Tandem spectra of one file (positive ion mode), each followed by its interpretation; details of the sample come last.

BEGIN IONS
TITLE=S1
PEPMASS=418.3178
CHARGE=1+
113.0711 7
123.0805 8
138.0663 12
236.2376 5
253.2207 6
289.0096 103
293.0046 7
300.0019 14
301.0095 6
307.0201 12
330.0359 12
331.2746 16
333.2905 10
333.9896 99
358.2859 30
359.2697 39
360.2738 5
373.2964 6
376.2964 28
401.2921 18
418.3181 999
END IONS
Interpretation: Best ion formula, uncertain: C23H40N5O2+. This ion alone may not settle the call. RT = 422 s

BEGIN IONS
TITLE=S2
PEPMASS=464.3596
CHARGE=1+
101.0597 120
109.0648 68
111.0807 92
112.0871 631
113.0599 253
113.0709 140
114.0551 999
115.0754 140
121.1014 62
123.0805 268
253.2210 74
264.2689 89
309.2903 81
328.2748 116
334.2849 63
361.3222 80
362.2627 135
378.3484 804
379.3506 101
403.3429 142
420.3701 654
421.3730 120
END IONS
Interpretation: Losses from the precursor: CO2 to 420.3701. Candidate ion formulas, none certain: C25H46N5O3+ (score 0.68, explains 86%). If right, neutral C25H45N5O3, [M+H]+. If C25H46N5O3+: peaks explained: 420.3701 C24H46N5O+, 403.3429 C24H43N4O+, 378.3484 C23H44N3O+, 361.3222 C23H41N2O+, 334.2849 C20H36N3O+, 328.2748 C21H34N3+, 309.2903 C19H37N2O+, 264.2689 C18H34N+, 123.0805 C8H11O+, 121.1014 C9H13+, 115.0754 C6H11O2+, 114.0551 C5H8NO2+, 113.0709 C5H9N2O+, 113.0599 C6H9O2+, 112.0871 C5H10N3+, 111.0807 C7H11O+, 109.0648 C7H9O+, 101.0597 C5H9O2+. RT = 425 s

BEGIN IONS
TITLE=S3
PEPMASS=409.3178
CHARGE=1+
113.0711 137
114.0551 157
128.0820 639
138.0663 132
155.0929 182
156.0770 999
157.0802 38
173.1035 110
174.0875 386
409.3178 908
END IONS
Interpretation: Candidate ion formulas, none certain: C22H41N4O3+ (score 0.89, explains 94%). If right, neutral C22H40N4O3, [M+H]+. If C22H41N4O3+: peaks explained: 174.0875 C6H12N3O3+, 173.1035 C6H13N4O2+, 156.0770 C6H10N3O2+, 155.0929 C6H11N4O+, 138.0663 C6H8N3O+, 128.0820 C5H10N3O+, 114.0551 C5H8NO2+, 113.0711 C5H9N2O+. RT = 426 s

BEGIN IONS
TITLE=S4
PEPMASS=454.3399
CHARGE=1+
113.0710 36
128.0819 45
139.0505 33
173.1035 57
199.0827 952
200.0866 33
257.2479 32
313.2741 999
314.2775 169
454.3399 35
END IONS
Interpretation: By mass alone: 173.1035 C6H13N4O2+. Candidate ion formulas, none certain: C23H44N5O4+ (score 0.10, explains 87%). RT = 429 s

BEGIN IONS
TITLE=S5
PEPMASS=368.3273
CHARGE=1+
308.2950 408 C20H38NO+ loss of CH4N2O
309.2982 54
368.3275 999 precursor
END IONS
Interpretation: Best ion formula, uncertain: C21H42N3O2+. A better scan would help confirm this. RT = 431 s

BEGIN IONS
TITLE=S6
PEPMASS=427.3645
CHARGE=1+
112.0871 6
115.0867 11 C5H11N2O+
130.0865 16 C6H12NO2+
172.1083 112 C7H14N3O2+
173.0923 8 C7H13N2O3+
367.3324 17 C22H43N2O2+ loss of CH4N2O
368.3165 54 C22H42NO3+ loss of CH5N3
369.3203 7
385.3427 7 C22H45N2O3+ loss of CH2N2
395.3386 10 C22H43N4O2+ loss of CH4O
410.3384 171 C23H44N3O3+ loss of NH3
411.3414 26
427.3648 999 precursor
END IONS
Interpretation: Likely CCCCCCCCCCCCCCCC(=O)NC(CCCN=C(N)N)C(=O)OC or a close isomer (C23H46N4O3, [M+H]+). Likely class: Carboxylic acids and derivatives. RT = 431 s.
Chance of each structure for C23H46N4O3 [M+H]+: 0.74 CCCCCCCCCCCCCCCC(=O)NC(CCCN=C(N)N)C(=O)OC; 0.26 not listed

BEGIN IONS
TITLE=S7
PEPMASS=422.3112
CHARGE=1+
117.0547 52 C5H9O3+
125.0963 44 C8H13O+
135.1169 85 C10H15+
153.1276 215 C10H17O+
171.1381 135 C10H19O2+
227.1644 999 C13H23O3+
228.1679 86
245.1750 82 C13H25O4+
END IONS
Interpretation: Best ion formula, uncertain: C21H44NO7+. RT = 434 s

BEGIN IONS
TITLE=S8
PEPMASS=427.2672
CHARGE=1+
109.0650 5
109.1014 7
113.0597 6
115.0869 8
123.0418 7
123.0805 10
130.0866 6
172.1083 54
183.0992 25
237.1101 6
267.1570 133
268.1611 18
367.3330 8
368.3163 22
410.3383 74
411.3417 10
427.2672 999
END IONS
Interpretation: Best ion formula, uncertain: C21H40NaO7+. A better scan would help confirm this. RT = 434 s

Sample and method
Sample origin: Pseudomonas sp. GV077
Acquired on: Q Exactive
Study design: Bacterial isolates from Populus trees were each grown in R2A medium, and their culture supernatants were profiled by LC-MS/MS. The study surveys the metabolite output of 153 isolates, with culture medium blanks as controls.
Sample: material: culture supernatant; medium: R2A; strain: Pseudomonas sp. GV077; extract: methanol-water (1:1); method: C18 reverse phase, positive mode, Q Exactive
Project: Populus trees 153 microbial isolates
Repository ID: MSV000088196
